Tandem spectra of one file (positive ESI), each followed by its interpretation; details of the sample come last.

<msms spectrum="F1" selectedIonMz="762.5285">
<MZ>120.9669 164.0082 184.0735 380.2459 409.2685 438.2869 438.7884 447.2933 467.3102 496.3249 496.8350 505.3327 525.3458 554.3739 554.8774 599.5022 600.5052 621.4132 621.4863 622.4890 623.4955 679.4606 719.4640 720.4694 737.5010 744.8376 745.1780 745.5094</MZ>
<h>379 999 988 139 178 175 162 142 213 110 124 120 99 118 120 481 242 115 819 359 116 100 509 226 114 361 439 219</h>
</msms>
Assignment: Ion formula probably C40H77NO10P+. RT 13.1 min.

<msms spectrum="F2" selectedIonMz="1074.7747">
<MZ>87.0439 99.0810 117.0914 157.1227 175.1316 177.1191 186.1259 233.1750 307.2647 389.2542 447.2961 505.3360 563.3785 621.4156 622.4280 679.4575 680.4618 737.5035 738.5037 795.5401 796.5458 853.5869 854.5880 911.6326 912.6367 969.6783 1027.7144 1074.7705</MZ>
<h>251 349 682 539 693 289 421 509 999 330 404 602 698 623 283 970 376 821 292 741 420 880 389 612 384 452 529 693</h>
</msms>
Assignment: Small ions: 99.0810 C6H11O+, 87.0439 C4H7O2+. RT 12.6 min.

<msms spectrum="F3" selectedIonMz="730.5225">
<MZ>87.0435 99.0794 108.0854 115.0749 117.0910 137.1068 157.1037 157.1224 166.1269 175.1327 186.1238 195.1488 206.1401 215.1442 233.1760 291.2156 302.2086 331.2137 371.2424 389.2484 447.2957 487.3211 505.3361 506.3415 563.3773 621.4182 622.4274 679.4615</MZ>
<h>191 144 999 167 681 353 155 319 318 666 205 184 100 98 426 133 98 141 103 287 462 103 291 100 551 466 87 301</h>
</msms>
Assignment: Small ions: 137.1068 C8H13N2+, 87.0435 C4H7O2+. RT 13.1 min.

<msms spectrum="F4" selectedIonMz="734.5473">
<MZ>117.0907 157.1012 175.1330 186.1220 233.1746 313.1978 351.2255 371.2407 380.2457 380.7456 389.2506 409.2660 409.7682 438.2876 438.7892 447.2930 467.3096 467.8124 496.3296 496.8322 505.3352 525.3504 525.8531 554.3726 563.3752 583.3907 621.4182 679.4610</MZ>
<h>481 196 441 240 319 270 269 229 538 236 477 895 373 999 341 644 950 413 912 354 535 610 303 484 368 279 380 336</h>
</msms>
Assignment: Small ions: 157.1012 C12H13+. RT 13.1 min.

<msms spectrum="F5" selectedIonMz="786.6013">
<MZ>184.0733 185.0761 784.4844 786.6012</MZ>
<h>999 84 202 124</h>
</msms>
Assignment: The ion is C44H85NO8P+. A better scan would help confirm this. (p = 0.98). RT 13.2 min.
Fragment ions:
  m/z 786.6012 C44H85NO8P+ precursor
  m/z 184.0733 C5H15NO4P+

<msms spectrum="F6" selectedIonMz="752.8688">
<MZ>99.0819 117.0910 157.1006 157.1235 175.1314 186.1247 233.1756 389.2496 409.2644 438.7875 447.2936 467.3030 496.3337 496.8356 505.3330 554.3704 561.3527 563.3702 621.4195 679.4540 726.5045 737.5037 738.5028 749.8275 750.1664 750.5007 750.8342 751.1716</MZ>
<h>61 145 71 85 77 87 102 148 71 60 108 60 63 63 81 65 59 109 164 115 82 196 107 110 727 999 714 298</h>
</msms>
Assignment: Small ions: 157.1006 C12H13+. RT 12.9 min.

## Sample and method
Source given for the study: food metagenome
MS platform: maXis
Preparation in this study: Ethanol extraction of food samples; C18 reversed-phase UHPLC on a Bruker maXis Impact, positive-mode LC-MS/MS.
Extract: ethanol
Method: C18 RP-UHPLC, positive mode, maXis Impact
Food group: Mixed_seeds
Material: small bird diets 75
Dataset: GFOP - Food - Plate15 grain
